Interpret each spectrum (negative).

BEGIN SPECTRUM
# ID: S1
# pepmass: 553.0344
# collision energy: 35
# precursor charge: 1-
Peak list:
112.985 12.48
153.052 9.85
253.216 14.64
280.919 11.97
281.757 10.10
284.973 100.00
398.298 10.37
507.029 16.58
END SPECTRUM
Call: Reads as inorganic or metal-containing ion. RT = 152 s

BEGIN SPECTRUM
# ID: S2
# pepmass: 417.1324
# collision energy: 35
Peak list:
84.009 2.64
92.050 2.10
101.010 2.38
360.062 7.90
373.070 6.41 C22H13O6- (loss of C3H8)
374.077 5.01
385.107 4.50 C24H17O5- (loss of CH4O)
387.086 20.80 C23H15O6- (loss of C2H6)
389.707 2.53
402.109 26.73
417.133 100.00 C25H21O6- (precursor)
END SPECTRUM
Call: Ion formula probably C25H21O6-. The spectrum may be mixed. RT = 152 s.
Possible structures for C25H22O6 [M-H]- (probability): CC1(C)C=Cc2c(cc3oc4c(c(=O)c3c2O)CC2c3c-4ccc(O)c3OC2(C)C)O1 (in silico): 0.10; something else: 0.90

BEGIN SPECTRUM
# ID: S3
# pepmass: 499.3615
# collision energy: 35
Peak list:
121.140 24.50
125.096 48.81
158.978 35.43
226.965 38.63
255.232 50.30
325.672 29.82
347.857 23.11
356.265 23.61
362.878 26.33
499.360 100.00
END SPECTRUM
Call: The ion is C28H51O7-. A better scan would help confirm this. The spectrum may be mixed. RT = 153 s

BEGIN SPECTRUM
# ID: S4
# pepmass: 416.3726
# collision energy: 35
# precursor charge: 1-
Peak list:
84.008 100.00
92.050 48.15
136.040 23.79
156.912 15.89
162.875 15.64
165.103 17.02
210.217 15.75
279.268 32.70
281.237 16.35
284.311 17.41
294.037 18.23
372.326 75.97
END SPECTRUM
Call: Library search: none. Candidate ion formulas, none certain: C24H50NO4- 0.76. Top candidate: [M-H]- of C24H51NO4. If C24H50NO4-: main product ions: 92.050 C6H6N-, 84.008 C3H2NO2-. RT = 154 s

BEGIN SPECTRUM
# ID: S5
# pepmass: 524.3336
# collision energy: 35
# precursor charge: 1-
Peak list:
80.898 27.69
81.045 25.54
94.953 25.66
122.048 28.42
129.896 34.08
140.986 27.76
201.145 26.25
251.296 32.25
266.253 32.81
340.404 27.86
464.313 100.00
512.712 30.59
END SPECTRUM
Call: Ion formula probably C25H51NO8P-. A better scan would help confirm this. Some main peaks are unassigned, so the spectrum may be mixed. RT = 154 s

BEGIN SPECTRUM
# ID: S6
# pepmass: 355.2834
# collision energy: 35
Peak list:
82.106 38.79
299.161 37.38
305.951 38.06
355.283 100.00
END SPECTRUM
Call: Ion formula probably C21H39O4-. A better scan would help confirm this. RT = 156 s

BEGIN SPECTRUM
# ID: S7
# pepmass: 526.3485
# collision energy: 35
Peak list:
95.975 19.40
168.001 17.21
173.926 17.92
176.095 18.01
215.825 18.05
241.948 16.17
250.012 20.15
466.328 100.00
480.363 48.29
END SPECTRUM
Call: The ion is C25H53NO8P-. A better scan would help confirm this. The spectrum may be mixed. RT = 156 s

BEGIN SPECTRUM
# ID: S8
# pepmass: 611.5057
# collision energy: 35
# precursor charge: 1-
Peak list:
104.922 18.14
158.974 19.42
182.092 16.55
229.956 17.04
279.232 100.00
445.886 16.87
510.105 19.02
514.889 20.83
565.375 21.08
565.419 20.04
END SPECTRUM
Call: The ion is C40H67O4-. A better scan would help confirm this. The spectrum may be mixed. RT = 156 s

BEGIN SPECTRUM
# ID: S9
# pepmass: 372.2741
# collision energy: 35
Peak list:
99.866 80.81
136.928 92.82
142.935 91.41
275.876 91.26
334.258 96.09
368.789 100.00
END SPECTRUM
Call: Ion formula probably C20H38NO5-. A better scan would help confirm this. Some main peaks are unassigned, so the spectrum may be mixed. RT = 156 s

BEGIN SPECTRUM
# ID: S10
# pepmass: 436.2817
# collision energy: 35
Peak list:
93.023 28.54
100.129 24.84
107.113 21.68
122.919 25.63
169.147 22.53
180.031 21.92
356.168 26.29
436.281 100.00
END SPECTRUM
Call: The ion is C21H43NO6P-. A better scan would help confirm this. RT = 158 s

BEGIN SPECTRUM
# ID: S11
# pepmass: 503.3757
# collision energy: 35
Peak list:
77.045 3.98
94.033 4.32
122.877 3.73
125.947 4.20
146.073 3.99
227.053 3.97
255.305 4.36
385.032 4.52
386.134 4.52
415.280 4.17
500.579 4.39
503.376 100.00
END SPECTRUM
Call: Ion formula probably C31H51O5-. A better scan would help confirm this. RT = 159 s

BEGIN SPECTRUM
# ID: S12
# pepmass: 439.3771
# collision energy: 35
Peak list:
84.938 11.78
153.157 12.12
353.283 10.93
377.377 52.25 C26H49O- (loss of CH2O3)
421.367 11.66 C27H49O3- (loss of H2O)
439.379 100.00 C27H51O4- (precursor)
END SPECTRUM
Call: Ion formula probably C27H51O4-. Class: Fatty Acyls. RT = 160 s.
Possible structures for C27H52O4 [M-H]- (probability): heptacosanedioic acid, O=C(O)CCCCCCCCCCCCCCCCCCCCCCCCCC(=O)O: 0.18; 2,3-diethyltricosanedioic acid, CCC(CCCCCCCCCCCCCCCCCCCC(=O)O)C(CC)C(=O)O: 0.06; something else: 0.76

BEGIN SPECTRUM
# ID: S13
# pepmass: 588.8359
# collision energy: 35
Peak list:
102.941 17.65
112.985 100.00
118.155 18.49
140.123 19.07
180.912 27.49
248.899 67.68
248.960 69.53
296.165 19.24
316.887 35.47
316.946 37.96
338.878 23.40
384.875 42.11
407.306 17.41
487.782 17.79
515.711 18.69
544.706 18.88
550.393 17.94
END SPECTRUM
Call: Reads as inorganic or metal-containing ion. The spectrum may be mixed. RT = 162 s

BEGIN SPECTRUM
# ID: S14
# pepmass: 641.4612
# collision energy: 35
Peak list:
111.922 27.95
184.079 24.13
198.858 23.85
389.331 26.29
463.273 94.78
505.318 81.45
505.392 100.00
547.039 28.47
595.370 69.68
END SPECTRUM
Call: The ion is C36H65O9-. A better scan would help confirm this. Some main peaks are unassigned, so the spectrum may be mixed. The spectrum may be mixed. RT = 162 s

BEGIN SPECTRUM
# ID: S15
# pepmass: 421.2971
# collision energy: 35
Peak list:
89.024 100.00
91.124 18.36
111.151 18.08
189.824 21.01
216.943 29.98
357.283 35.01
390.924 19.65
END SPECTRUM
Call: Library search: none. Candidate ion formulas, none certain: C22H45O5S- 0.11. Mass differences fit CH2O2 + H2O to 357.283. RT = 162 s

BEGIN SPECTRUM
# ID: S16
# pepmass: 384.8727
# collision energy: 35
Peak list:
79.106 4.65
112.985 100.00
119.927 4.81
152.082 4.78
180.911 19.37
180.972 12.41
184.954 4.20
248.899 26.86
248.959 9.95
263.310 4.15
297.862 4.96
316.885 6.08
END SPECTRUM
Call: Reads as inorganic or metal-containing ion. The spectrum may be mixed. RT = 163 s

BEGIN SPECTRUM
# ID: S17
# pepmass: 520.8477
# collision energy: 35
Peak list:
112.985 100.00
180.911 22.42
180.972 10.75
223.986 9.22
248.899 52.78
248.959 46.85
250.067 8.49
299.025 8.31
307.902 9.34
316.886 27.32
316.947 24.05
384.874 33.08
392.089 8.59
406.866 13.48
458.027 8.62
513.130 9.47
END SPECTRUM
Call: Reads as inorganic or metal-containing ion. The spectrum may be mixed. RT = 163 s

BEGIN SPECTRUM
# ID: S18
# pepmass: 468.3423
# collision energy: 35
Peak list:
89.874 14.15
117.982 17.59
150.907 16.42
184.108 100.00 C8H14N3O2-
251.098 18.82
386.029 17.74
422.337 88.82 C24H44N3O3- (loss of CH2O2)
END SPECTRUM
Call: Ion formula probably C25H46N3O5-. RT = 164 s

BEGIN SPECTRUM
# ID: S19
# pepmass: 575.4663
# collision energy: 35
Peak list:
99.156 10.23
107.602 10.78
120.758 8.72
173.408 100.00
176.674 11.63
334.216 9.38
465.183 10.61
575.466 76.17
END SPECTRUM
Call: Ion formula probably C36H63O5-. A better scan would help confirm this. Some main peaks are unassigned, so the spectrum may be mixed. RT = 164 s

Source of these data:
Sample origin: Homo sapiens
Mass spectrometer: Obitrap ID-X Tribrid
Time: 834 days post-mortem
Material: tibial bone
Clinical group: deceased body donor
Decomposition stage: Skeletonised
Method: HILIC, negative ESI, metabolomics
Title: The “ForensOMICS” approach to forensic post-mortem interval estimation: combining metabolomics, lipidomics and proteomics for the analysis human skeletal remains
